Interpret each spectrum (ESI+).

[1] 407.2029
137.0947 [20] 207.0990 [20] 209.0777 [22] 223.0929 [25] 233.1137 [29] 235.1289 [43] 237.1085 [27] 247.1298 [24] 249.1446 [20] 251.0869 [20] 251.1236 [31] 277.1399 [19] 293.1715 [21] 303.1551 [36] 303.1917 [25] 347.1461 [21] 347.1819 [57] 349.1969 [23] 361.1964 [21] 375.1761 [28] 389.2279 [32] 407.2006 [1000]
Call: C20H32NaO7+; most likely C20H32O7 as [M+Na]+. No structure assigned. Confidence 0.70. Elutes at 7.7 min.
Peak formulas, by exact mass: 407.2006 precursor | 375.1761 C19H28NaO6+ | 361.1964 C19H30NaO5+ | 349.1969 C18H30NaO5+ | 347.1819 C18H28NaO5+ | 347.1461 C17H24NaO6+ | 303.1917 C17H28NaO3+ | 303.1551 C16H24NaO4+ | 293.1715 C15H26NaO4+ | 277.1399 C14H22NaO4+ | 251.1236 C12H20NaO4+ | 251.0869 C11H16NaO5+ | 249.1446 C13H22NaO3+ | 247.1298 C13H20NaO3+ | 237.1085 C11H18NaO4+ | 235.1289 C12H20NaO3+ | 233.1137 C12H18NaO3+ | 223.0929 C10H16NaO4+ | 209.0777 C9H14NaO4+ | 207.0990 C10H16NaO3+ | 137.0947 C9H13O+

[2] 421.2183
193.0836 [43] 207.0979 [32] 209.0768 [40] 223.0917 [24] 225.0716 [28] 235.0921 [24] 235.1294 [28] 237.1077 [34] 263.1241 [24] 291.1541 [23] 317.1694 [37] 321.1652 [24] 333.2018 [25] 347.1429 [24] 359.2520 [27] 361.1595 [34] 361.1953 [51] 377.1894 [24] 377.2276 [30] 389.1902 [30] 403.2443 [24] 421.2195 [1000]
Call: Best ion formula, uncertain: C21H34NaO7+. Confidence 0.63. Elutes at 7.8 min.
Peak formulas, by exact mass: 421.2195 precursor | 389.1902 C20H30NaO6+ | 377.2276 C20H34NaO5+ | 361.1953 C19H30NaO5+ | 361.1595 C18H26NaO6+ | 333.2018 C18H30NaO4+ | 321.1652 C16H26NaO5+ | 317.1694 C17H26NaO4+ | 291.1541 C15H24NaO4+ | 263.1241 C13H20NaO4+ | 237.1077 C11H18NaO4+ | 235.1294 C12H20NaO3+ | 235.0921 C11H16NaO4+ | 225.0716 C9H14NaO5+ | 209.0768 C9H14NaO4+ | 207.0979 C10H16NaO3+ | 193.0836 C9H14NaO3+

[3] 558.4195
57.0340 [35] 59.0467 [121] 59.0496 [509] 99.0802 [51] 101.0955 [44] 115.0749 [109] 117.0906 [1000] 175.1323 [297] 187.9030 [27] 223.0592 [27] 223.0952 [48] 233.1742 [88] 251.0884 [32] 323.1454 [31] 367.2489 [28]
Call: [M+NH4]+ of C27H56O10, probably PPG (9), CC(O)COC(C)COC(C)COC(C)COC(C)COC(C)COC(C)COC(C)COC(C)CO. Class: Organooxygen compounds. Confidence 0.70. Elutes at 7.8 min.
Chance of each structure for C27H56O10 [M+NH4]+: PPG (9), CC(O)COC(C)COC(C)COC(C)COC(C)COC(C)COC(C)COC(C)COC(C)CO, p=70% | other, p=30%
Peak formulas, by exact mass: 233.1742 C12H25O4+ | 223.0952 C12H15O4+ | 175.1323 C9H19O3+ | 117.0906 C6H13O2+ | 115.0749 C6H11O2+ | 101.0955 C6H13O+ | 99.0802 C6H11O+ | 59.0496 C3H7O+

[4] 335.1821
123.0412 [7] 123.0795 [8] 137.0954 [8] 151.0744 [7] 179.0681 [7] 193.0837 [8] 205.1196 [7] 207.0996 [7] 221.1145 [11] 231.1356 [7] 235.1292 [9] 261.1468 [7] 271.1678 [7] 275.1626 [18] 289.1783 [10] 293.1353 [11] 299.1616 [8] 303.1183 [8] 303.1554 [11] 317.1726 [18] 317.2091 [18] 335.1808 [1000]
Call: Best ion formula, uncertain: C17H28NaO5+. A better scan would help confirm this. Confidence 0.87. Elutes at 7.8 min.
Peak formulas, by exact mass: 335.1808 precursor | 303.1554 C16H24NaO4+ | 293.1353 C14H22NaO5+ | 275.1626 C17H23O3+ | 261.1468 C16H21O3+ | 235.1292 C12H20NaO3+ | 231.1356 C13H20NaO2+ | 221.1145 C11H18NaO3+ | 205.1196 C11H18NaO2+ | 179.0681 C8H12NaO3+ | 151.0744 C9H11O2+ | 137.0954 C9H13O+ | 123.0795 C8H11O+ | 123.0412 C5H8NaO2+

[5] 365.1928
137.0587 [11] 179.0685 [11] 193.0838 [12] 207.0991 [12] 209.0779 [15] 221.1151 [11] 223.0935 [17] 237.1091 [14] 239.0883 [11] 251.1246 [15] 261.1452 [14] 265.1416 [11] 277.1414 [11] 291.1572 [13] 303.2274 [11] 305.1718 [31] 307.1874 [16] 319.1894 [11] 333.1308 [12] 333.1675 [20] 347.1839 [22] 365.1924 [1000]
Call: C18H30NaO6+; most likely C18H30O6 as [M+Na]+. No structure assigned. A better scan would help confirm this. Confidence 0.80. Elutes at 7.8 min.
Peak formulas, by exact mass: 365.1924 precursor | 307.1874 C16H28NaO4+ | 305.1718 C16H26NaO4+ | 291.1572 C17H23O4+ | 277.1414 C16H21O4+ | 265.1416 C15H21O4+ | 261.1452 C14H22NaO3+ | 251.1246 C12H20NaO4+ | 239.0883 C10H16NaO5+ | 237.1091 C11H18NaO4+ | 223.0935 C10H16NaO4+ | 209.0779 C9H14NaO4+ | 207.0991 C10H16NaO3+ | 137.0587 C8H9O2+

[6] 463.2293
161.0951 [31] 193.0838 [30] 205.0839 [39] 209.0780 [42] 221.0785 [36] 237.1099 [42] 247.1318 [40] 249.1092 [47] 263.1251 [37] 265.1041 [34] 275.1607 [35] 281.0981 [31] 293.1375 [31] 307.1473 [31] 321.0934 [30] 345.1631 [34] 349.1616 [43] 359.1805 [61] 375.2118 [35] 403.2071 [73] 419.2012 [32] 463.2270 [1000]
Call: Best ion formula, uncertain: C23H36NaO8+. Confidence 0.83. Elutes at 7.9 min.
Peak formulas, by exact mass: 463.2270 precursor | 419.2012 C21H32NaO7+ | 403.2071 C21H32NaO6+ | 375.2118 C20H32NaO5+ | 359.1805 C19H28NaO5+ | 321.0934 C14H18NaO7+ | 293.1375 C16H21O5+ | 281.0981 C12H18NaO6+ | 275.1607 C15H24NaO3+ | 265.1041 C12H18NaO5+ | 263.1251 C13H20NaO4+ | 249.1092 C12H18NaO4+ | 247.1318 C15H19O3+ | 237.1099 C11H18NaO4+ | 221.0785 C10H14NaO4+ | 209.0780 C9H14NaO4+ | 161.0951 C11H13O+

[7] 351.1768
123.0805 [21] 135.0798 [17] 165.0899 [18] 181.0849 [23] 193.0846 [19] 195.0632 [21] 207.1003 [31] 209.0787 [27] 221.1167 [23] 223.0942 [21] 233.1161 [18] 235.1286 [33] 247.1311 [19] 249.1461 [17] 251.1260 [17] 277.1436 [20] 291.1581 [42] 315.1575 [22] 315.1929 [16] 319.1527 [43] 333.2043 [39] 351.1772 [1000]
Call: Best ion formula, uncertain: C17H28NaO6+. A better scan would help confirm this. Confidence 0.85. Elutes at 7.9 min.
Chance of each structure for C17H28O6 [M+Na]+: CCCCCCCCCCC(C(=O)O)C1(C(=O)O)CCC(=O)O1, p=18% | other, p=82%
Peak formulas, by exact mass: 351.1772 precursor | 291.1581 C17H23O4+ | 277.1436 C16H21O4+ | 251.1260 C14H19O4+ | 249.1461 C13H22NaO3+ | 247.1311 C15H19O3+ | 235.1286 C12H20NaO3+ | 233.1161 C14H17O3+ | 223.0942 C10H16NaO4+ | 221.1167 C13H17O3+ | 207.1003 C12H15O3+ | 193.0846 C11H13O3+ | 181.0849 C10H13O3+ | 165.0899 C10H13O2+ | 135.0798 C9H11O+ | 123.0805 C8H11O+

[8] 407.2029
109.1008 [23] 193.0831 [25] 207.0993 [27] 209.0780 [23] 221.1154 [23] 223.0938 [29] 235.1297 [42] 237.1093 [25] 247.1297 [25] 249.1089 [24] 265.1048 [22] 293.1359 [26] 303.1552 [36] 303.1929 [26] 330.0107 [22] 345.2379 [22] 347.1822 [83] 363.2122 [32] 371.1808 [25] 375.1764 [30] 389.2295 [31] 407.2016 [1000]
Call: Best ion formula, uncertain: C20H32NaO7+. Confidence 0.84. Elutes at 7.9 min.
Peak formulas, by exact mass: 407.2016 precursor | 375.1764 C19H28NaO6+ | 363.2122 C19H32NaO5+ | 347.1822 C18H28NaO5+ | 303.1552 C16H24NaO4+ | 249.1089 C12H18NaO4+ | 247.1297 C13H20NaO3+ | 237.1093 C11H18NaO4+ | 235.1297 C12H20NaO3+ | 223.0938 C10H16NaO4+ | 221.1154 C13H17O3+ | 209.0780 C9H14NaO4+ | 207.0993 C10H16NaO3+ | 193.0831 C9H14NaO3+ | 109.1008 C8H13+

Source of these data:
Source given for the study: environmental samples
Mass spectrometer: LTQ Orbitrap Elite
Sample: material: sea spray aerosol on filter
Project: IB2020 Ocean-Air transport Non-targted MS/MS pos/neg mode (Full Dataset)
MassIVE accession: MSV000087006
